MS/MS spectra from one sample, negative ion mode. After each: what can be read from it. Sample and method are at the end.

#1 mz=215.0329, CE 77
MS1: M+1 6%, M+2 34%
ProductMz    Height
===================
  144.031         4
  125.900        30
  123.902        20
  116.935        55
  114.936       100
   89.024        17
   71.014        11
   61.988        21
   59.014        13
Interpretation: Likely inorganic or metal-containing ion. (p = 0.80). Eluted at 5.1 min.

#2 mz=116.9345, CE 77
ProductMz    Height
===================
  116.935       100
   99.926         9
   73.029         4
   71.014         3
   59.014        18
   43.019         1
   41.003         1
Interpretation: Unassigned. Eluted at 5.1 min.

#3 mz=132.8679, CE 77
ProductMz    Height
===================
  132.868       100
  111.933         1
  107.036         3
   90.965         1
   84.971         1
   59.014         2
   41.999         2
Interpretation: Not annotated. Eluted at 5.2 min.

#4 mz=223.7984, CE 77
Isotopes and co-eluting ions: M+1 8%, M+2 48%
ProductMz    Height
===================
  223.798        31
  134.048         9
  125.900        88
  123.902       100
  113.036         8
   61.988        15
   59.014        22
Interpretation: Likely inorganic or metal-containing ion. (p = 0.80). Eluted at 5.3 min.

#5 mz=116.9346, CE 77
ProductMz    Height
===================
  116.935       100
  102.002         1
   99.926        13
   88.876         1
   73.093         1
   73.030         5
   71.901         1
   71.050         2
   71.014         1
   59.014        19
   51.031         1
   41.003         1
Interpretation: No annotation. The spectrum may be mixed. Eluted at 5.5 min.

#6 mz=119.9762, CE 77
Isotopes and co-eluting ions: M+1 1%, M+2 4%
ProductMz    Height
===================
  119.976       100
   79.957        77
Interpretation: Likely formula C2H3NO3S ([M-H]-, ion C2H2NO3S-). (p = 0.99). Eluted at 5.6 min.
Ranked candidates for C2H3NO3S [M-H]-: cyanomethanesulfonic acid, N#CCS(=O)(=O)O, p=0.44; 1H-azirine-2-sulfonic acid, O=S(=O)(O)C1=CN1, p=0.03; not listed, p=0.53

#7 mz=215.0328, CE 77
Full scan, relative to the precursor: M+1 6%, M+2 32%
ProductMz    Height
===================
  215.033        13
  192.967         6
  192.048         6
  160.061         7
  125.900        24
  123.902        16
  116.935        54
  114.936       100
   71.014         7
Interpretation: Likely inorganic or metal-containing ion. (p = 0.80). Eluted at 5.6 min.

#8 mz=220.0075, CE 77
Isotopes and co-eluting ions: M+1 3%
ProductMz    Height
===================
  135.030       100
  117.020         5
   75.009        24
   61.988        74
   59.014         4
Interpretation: Not annotated. Eluted at 5.8 min.

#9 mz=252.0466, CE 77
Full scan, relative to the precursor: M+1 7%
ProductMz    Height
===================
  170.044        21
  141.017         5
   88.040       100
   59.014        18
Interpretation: Small ions: 59.014 C2H3O2-. Eluted at 6.4 min.

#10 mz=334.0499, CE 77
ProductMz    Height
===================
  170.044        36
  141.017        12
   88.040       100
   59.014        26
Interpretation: Small ions: 88.040 C3H6NO2-, 59.014 C2H3O2-. Eluted at 6.4 min.

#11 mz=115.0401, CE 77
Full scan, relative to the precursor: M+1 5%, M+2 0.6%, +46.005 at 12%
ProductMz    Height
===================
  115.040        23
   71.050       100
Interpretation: Likely formula C5H8O3 ([M-H]-, ion C5H7O3-). (p = 0.90). Eluted at 6.7 min.
Ranked candidates for C5H8O3 [M-H]-: 4-hydroxypent-2-enoic acid, CC(O)C=CC(=O)O, p=0.14; alpha-Ketoisovaleric acid, CC(C)C(=O)C(=O)O, p=0.07; 3-Oxopentanoic acid, CCC(=O)CC(=O)O, p=0.07; not listed, p=0.72
Peaks: 71.050: C4H7O- (CO2 lost); 115.040: C5H7O3- (precursor)

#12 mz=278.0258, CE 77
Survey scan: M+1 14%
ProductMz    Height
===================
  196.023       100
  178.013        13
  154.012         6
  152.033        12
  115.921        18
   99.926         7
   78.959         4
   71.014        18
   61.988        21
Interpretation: Small ions: 71.014 C3H3O2-. Tentative formulas, best first: C7H8N3O9- (score 0.13, explains 48%). Eluted at 7.1 min.

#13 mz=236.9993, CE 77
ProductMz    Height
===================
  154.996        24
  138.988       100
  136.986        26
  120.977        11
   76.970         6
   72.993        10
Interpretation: Likely inorganic or metal-containing ion. (p = 0.80) The spectrum may be mixed. Eluted at 7.2 min.

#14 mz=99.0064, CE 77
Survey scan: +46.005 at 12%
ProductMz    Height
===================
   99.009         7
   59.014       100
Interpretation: Likely formula C4H4O3 ([M-H]-, ion C4H3O3-). (p = 0.84). Eluted at 7.4 min.

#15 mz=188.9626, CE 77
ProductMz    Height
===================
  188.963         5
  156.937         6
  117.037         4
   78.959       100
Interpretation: Ion formula probably C2H6O6PS-. (p = 0.69). Eluted at 7.5 min.
Ranked candidates for C2H7O6PS [M-H]-: methoxysulfonylmethylphosphonic acid, COS(=O)(=O)CP(=O)(O)O, p=0.18; COP(=O)(O)CS(=O)(=O)O (in silico), p=0.06; not listed, p=0.76
Peaks: 78.959: O3P-; 156.937: CH2O5PS- (CH4O lost); 188.963: C2H6O6PS- (precursor)

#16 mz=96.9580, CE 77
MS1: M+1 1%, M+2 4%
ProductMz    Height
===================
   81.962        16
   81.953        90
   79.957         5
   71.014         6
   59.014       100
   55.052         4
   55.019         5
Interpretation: No confident match or formula. Eluted at 7.7 min.

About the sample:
Source: Mus musculus
Mass spectrometer: Thermo orbitrap exploris 240
Study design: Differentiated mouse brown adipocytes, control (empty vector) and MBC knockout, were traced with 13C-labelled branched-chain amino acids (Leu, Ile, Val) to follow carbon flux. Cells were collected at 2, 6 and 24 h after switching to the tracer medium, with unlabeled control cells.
Preparation in this study: Cells extracted with cold methanol containing D8-Phe, chloroform/water partition, 10-kDa filtration of aqueous phase; HILIC (BEH Amide) Vanquish coupled to Orbitrap Exploris 240, negative mode.
Treatment: unlabeled BCAA
Material: differentiated brown adipocytes
Genotype: control (empty vector)
Sample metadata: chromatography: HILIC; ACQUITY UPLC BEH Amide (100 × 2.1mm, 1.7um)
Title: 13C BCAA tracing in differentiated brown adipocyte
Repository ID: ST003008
